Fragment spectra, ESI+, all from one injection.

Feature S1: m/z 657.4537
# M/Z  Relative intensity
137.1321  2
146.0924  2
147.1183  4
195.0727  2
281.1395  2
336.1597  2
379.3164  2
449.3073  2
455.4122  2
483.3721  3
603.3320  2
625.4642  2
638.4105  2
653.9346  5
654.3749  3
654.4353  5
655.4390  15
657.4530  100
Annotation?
By mass alone: 137.1321 C10H17+. RT 317 s.

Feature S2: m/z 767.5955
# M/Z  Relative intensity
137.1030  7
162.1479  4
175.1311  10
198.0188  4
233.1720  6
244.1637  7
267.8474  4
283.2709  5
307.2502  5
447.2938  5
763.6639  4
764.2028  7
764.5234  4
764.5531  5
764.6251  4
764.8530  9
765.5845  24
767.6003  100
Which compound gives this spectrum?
By mass alone: 162.1479 C8H20NO2+. RT 399 s.

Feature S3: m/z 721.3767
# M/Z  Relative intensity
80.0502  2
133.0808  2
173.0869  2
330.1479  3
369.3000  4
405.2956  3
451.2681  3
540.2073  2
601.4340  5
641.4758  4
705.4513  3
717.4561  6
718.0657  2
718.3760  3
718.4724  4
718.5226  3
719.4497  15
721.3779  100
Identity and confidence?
By mass alone: 80.0502 C5H6N+. RT 306 s.

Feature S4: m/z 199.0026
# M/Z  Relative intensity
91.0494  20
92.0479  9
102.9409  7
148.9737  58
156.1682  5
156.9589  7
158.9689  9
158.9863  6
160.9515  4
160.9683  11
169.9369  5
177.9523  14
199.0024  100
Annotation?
Likely inorganic or metal-containing ion. A better scan would help confirm this. RT 450 s.

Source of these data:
Species: Homo sapiens
Mass spectrometer: maXis
Study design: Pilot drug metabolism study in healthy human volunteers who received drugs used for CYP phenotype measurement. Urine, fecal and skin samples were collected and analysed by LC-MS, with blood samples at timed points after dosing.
Material: skin
Clinical group: healthy
Study: DrugMetabolism
Repository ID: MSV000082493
